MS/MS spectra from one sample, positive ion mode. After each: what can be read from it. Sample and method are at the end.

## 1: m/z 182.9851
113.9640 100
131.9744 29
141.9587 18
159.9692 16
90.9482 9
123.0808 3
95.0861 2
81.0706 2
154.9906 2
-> Likely inorganic or metal-containing ion. Observed at 7.8 min.

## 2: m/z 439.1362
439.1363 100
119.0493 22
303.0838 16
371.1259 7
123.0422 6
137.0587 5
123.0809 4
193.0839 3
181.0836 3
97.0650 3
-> C22H24NaO8+; most likely C22H24O8 as [M+Na]+. No structure assigned. Likely class: Benzene and substituted derivatives. Observed at 7.9 min.
Peak assignments: 97.0650 C6H9O+ | 119.0493 C8H7O+ | 123.0422 C5H8NaO2+ | 123.0809 C8H11O+ | 137.0587 C6H10NaO2+ | 181.0836 C8H14NaO3+ | 193.0839 C9H14NaO3+ | 439.1363 C22H24NaO8+ (precursor)

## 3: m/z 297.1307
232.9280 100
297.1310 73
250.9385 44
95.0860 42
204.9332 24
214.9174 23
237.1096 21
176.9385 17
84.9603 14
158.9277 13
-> C13H22NaO6+; most likely C13H22O6 as [M+Na]+. No structure assigned. Some main peaks are unassigned, so the spectrum may be mixed. Observed at 7.9 min.

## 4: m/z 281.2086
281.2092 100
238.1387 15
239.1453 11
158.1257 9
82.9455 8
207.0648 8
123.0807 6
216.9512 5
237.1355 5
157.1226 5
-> By mass alone: 157.1226 C9H17O2+. Formula: undetermined. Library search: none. Observed at 8.0 min.

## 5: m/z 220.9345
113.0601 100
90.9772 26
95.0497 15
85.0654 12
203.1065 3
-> Formula: undetermined. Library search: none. Observed at 8.0 min.

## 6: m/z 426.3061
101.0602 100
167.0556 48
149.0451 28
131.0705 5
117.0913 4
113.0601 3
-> By mass alone: 149.0451 C5H9O5+, 101.0602 C5H9O2+. Formula: undetermined. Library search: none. Observed at 8.1 min.

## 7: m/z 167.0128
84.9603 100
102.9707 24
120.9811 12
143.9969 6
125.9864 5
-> Likely inorganic or metal-containing ion. Observed at 8.1 min.

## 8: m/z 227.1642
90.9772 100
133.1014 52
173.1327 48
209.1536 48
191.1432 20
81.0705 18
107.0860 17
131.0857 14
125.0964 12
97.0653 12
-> C13H23O3+; most likely C13H22O3 as [M+H]+. No structure assigned. Observed at 8.1 min.
Peak assignments: 81.0705 C6H9+ | 97.0653 C6H9O+ | 107.0860 C8H11+ | 125.0964 C8H13O+ | 131.0857 C10H11+ loss of C3H12O3 | 133.1014 C10H13+ loss of C3H10O3 | 173.1327 C13H17+ loss of 3 H2O | 191.1432 C13H19O+ loss of 2 H2O | 209.1536 C13H21O2+ loss of H2O
Possible structures for C13H22O3 [M+H]+ (probability): 18% tridecane-2,7,12-trione, CC(=O)CCCCC(=O)CCCCC(C)=O | 82% other

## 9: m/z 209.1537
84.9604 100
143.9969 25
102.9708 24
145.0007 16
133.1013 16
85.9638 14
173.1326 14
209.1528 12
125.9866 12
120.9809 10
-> The ion is C13H21O2+. This scan alone may not settle the call. Some main peaks are unassigned, so the spectrum may be mixed. Observed at 8.1 min.

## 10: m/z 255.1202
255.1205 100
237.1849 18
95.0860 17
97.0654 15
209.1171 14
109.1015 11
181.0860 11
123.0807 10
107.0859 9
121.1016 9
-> Ion formula probably C11H20NaO5+. Another ion of the same compound would help confirm this. Observed at 8.2 min.
Peak assignments: 95.0860 C7H11+ | 97.0654 C6H9O+ | 107.0859 C8H11+ | 109.1015 C8H13+ | 121.1016 C9H13+ | 123.0807 C8H11O+ | 181.0860 C10H13O3+ loss of CH7NaO2 | 255.1205 C11H20NaO5+ (precursor)

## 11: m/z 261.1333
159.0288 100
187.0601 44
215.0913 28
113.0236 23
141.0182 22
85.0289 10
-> Tentatively triethyl propane-1,2,3-tricarboxylate, CCOC(=O)CC(CC(=O)OCC)C(=O)OCC (C12H20O6, [M+H]+). Observed at 8.3 min.
Peak assignments: 85.0289 C4H5O2+ | 113.0236 C5H5O3+ | 141.0182 C6H5O4+ | 159.0288 C6H7O5+ | 187.0601 C8H11O5+ loss of C4H10O | 215.0913 C10H15O5+ loss of C2H6O
Possible structures for C12H20O6 [M+H]+ (probability): 63% triethyl propane-1,2,3-tricarboxylate, CCOC(=O)CC(CC(=O)OCC)C(=O)OCC | 9% triethyl propane-1,1,2-tricarboxylate, CCOC(=O)C(C)C(C(=O)OCC)C(=O)OCC | 28% other

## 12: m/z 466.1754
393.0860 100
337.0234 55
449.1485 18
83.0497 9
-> Ion formula probably C19H34NO8P2+. Another ion of the same compound would help confirm this. Observed at 8.3 min.

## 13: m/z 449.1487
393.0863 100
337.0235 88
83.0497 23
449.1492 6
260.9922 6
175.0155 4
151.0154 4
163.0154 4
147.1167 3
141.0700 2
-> Ion formula probably C19H31O8P2+. Observed at 8.3 min.

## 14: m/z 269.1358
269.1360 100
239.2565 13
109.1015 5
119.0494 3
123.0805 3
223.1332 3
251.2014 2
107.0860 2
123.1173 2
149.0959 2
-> Ion formula probably C12H22NaO5+. The call may need more than this one scan. Observed at 8.4 min.
Peak assignments: 107.0860 C8H11+ | 109.1015 C8H13+ | 119.0494 C8H7O+ | 123.0805 C8H11O+ | 123.1173 C9H15+ | 149.0959 C10H13O+ | 269.1360 C12H22NaO5+ (precursor)

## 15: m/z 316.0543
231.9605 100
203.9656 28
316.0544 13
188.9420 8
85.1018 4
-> Candidate ion formulas, none certain: C13H19BrNO3+ (score 0.15, explains 100%). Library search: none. Observed at 8.4 min.

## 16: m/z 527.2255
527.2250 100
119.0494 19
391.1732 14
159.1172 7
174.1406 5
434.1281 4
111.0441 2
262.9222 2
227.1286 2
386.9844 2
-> Ion formula probably C27H36NaO9+. Observed at 8.4 min.
Peak assignments: 111.0441 C6H7O2+ | 119.0494 C8H7O+ | 159.1172 C12H15+ | 174.1406 C13H18+• | 227.1286 C12H19O4+ | 391.1732 C19H28NaO7+ | 527.2250 C27H36NaO9+ (precursor)

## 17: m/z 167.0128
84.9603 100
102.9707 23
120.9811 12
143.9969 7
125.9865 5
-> Likely inorganic or metal-containing ion. Observed at 8.4 min.

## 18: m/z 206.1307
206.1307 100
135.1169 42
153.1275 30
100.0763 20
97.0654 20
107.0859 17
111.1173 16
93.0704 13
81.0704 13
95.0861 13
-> Ion formula probably C10H21ClNO+. Observed at 8.5 min.
Peak assignments: 81.0704 C6H9+ | 93.0704 C7H9+ | 95.0861 C7H11+ | 97.0654 C6H9O+ | 100.0763 C5H10NO+ | 107.0859 C8H11+ loss of C2H10ClNO | 111.1173 C8H15+ loss of C2H6ClNO | 206.1307 C10H21ClNO+ (precursor)

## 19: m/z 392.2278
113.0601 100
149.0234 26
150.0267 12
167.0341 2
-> [M+NH4]+ of C18H30O8, probably C=C(C)C(=O)OCCOCCOCCOCCOCCOC(=O)C(=C)C. Observed at 8.5 min.
Peak assignments: 113.0601 C6H9O2+ | 149.0234 C8H5O3+
Possible structures for C18H30O8 [M+NH4]+ (probability): 71% C=C(C)C(=O)OCCOCCOCCOCCOCCOC(=O)C(=C)C | 29% other

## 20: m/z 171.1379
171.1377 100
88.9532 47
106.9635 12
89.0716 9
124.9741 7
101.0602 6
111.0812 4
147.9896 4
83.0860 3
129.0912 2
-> C10H19O2+; most likely C10H18O2 as [M+H]+. No structure assigned. Observed at 8.6 min.

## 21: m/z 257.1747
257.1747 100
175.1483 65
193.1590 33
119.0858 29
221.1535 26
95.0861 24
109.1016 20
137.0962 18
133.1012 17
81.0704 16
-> A weak lead: FA 14:2;O2, C14H24O4, [M+H]+. Observed at 8.6 min.
Peak assignments: 81.0704 C6H9+ | 95.0861 C7H11+ | 109.1016 C8H13+ | 119.0858 C9H11+ | 133.1012 C10H13+ | 137.0962 C9H13O+ | 175.1483 C13H19+ loss of CH6O4 | 193.1590 C13H21O+ loss of CH2O2 + H2O | 221.1535 C14H21O2+ loss of 2 H2O | 257.1747 C14H25O4+ (precursor)

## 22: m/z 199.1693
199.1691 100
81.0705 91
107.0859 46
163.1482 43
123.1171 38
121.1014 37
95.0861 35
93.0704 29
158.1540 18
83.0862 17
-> C12H23O2+; most likely C12H22O2 as [M+H]+. No structure assigned. Observed at 8.6 min.
Peak assignments: 81.0705 C6H9+ | 83.0862 C6H11+ | 93.0704 C7H9+ | 95.0861 C7H11+ | 107.0859 C8H11+ loss of C4H12O2 | 121.1014 C9H13+ loss of C3H10O2 | 123.1171 C9H15+ loss of C3H8O2 | 163.1482 C12H19+ loss of 2 H2O | 199.1691 C12H23O2+ (precursor)

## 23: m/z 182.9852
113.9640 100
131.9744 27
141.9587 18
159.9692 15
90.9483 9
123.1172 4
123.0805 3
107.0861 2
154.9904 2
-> Likely inorganic or metal-containing ion. Observed at 8.6 min.

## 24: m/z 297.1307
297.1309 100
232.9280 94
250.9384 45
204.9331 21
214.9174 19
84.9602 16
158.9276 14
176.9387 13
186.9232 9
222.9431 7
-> Likely inorganic or metal-containing ion. Observed at 8.7 min.

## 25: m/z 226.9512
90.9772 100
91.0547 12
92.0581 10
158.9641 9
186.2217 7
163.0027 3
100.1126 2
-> Probably not a sample metabolite as such: salt cluster ion, C3H3O6Na4+. Observed at 8.9 min.

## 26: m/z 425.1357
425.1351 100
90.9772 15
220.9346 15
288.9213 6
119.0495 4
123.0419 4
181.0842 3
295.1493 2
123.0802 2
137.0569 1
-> Ion formula probably C22H26KO6+. Another ion of the same compound would help confirm this. Observed at 8.9 min.

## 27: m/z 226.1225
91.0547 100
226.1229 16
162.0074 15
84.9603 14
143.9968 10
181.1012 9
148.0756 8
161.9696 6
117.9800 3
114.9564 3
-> Ion formula probably C15H16NO+. Observed at 9.0 min.
Peak assignments: 91.0547 C7H7+ | 148.0756 C9H10NO+ loss of C6H6 | 181.1012 C14H13+ loss of CH3NO | 226.1229 C15H16NO+ (precursor)

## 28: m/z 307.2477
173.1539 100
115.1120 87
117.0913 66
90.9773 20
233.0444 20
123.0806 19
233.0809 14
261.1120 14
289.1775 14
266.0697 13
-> C16H35O5+; most likely C16H34O5 as [M+H]+. No structure assigned. Observed at 9.0 min.
Peak assignments: 115.1120 C7H15O+ | 117.0913 C6H13O2+ | 123.0806 C8H11O+ | 173.1539 C10H21O2+
Possible structures for C16H34O5 [M+H]+ (probability): 35% 3-[3-[3-(3-butoxypropoxy)propoxy]propoxy]propan-1-ol, CCCCOCCCOCCCOCCCOCCCO | 16% 2-[2-[2-(2-butoxypropoxy)propoxy]propoxy]propan-1-ol, CCCCOC(C)COC(C)COC(C)COC(C)CO | 5% CCCCOCC(C)OCC(C)OCC(C)OCC(C)O | 44% other

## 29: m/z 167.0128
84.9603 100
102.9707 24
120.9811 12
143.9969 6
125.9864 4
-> Likely inorganic or metal-containing ion. Observed at 9.0 min.

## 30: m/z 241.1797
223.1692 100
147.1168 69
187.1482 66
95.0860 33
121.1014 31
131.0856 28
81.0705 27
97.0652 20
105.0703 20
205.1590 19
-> A weak lead: FA 14:2;O, C14H24O3, [M+H]+. Observed at 9.0 min.
Peak assignments: 81.0705 C6H9+ | 95.0860 C7H11+ | 97.0652 C6H9O+ | 105.0703 C8H9+ | 121.1014 C9H13+ | 131.0856 C10H11+ | 147.1168 C11H15+ loss of C3H10O3 | 187.1482 C14H19+ loss of 3 H2O | 205.1590 C14H21O+ loss of 2 H2O | 223.1692 C14H23O2+ loss of H2O

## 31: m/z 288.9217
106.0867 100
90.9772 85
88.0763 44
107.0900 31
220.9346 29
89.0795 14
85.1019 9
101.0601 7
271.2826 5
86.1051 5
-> Likely inorganic or metal-containing ion. This scan alone may not settle the call. Observed at 9.1 min.

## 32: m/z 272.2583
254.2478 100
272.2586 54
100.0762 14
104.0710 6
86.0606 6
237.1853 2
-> C16H34NO2+; most likely C16H33NO2 as [M+H]+. No structure assigned. Observed at 9.1 min.
Peak assignments: 86.0606 C4H8NO+ | 100.0762 C5H10NO+ | 104.0710 C4H10NO2+ | 254.2478 C16H32NO+ loss of H2O | 272.2586 C16H34NO2+ (precursor)
Possible structures for C16H33NO2 [M+H]+ (probability): 11% CCCCCCCCCCCCN1CCOC(O)C1 (in silico) | 89% other

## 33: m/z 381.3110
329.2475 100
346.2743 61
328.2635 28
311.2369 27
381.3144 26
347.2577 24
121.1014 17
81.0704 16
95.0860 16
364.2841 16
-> Ion formula probably C22H41N2O3+. The call may need more than this one scan. Observed at 9.2 min.
Peak assignments: 81.0704 C6H9+ | 95.0860 C7H11+ | 121.1014 C9H13+ | 346.2743 C22H36NO2+ loss of H2O + NH3 | 381.3144 C22H41N2O3+ (precursor)

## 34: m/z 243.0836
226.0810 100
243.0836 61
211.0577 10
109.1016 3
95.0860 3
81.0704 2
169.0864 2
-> C15H15OS+; most likely C15H14OS as [M+H]+. No structure assigned. Observed at 9.2 min.
Peak assignments: 211.0577 C14H11S+ loss of CH4O | 226.0810 C15H14S+• | 243.0836 C15H15OS+ (precursor)
Possible structures for C15H14OS [M+H]+ (probability): 10% 9,9-dimethylthioxanthene 10-oxide, CC1(C)c2ccccc2S(=O)c2ccccc21 | 7% 2,7-dimethyl-9H-thioxanthene 10-oxide, Cc1ccc2c(c1)Cc1cc(C)ccc1S2=O | 4% 2-ethyl-8-methyldibenzothiophene 5-oxide, CCc1ccc2c(c1)-c1cc(C)ccc1S2=O | 4% 1,2-dimethyl-9H-thioxanthene 10-oxide, Cc1ccc2c(c1C)Cc1ccccc1S2=O | 75% other

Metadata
Instrument: Q Exactive
Sample: run type: blank; method: positive mode
Title: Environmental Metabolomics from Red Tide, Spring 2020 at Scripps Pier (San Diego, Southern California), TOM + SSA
